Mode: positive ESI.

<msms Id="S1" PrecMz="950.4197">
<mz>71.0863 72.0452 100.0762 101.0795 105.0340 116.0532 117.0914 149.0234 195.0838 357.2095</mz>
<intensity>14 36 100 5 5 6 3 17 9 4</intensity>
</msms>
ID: Low-mass fragments fit 100.0762 C5H10NO+, 72.0452 C3H6NO+, 71.0863 C5H11+. Elutes at 42.7 min.

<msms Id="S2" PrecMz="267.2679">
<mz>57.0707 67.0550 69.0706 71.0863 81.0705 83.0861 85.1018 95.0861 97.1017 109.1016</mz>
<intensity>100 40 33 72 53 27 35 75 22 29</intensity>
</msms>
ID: Low-mass fragments fit 109.1016 C8H13+, 97.1017 C7H13+, 95.0861 C7H11+, 85.1018 C6H13+, 83.0861 C6H11+, 81.0705 C6H9+, 71.0863 C5H11+, 69.0706 C5H9+, 67.0550 C5H7+. Elutes at 42.7 min.

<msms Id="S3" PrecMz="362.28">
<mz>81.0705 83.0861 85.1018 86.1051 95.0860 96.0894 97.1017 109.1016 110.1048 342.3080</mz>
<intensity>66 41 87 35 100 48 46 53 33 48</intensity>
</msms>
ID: Low-mass fragments fit 109.1016 C8H13+, 97.1017 C7H13+, 95.0860 C7H11+, 85.1018 C6H13+, 83.0861 C6H11+, 81.0705 C6H9+. Elutes at 42.7 min.

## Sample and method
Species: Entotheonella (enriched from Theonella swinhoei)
Instrument: Q Exactive
Project: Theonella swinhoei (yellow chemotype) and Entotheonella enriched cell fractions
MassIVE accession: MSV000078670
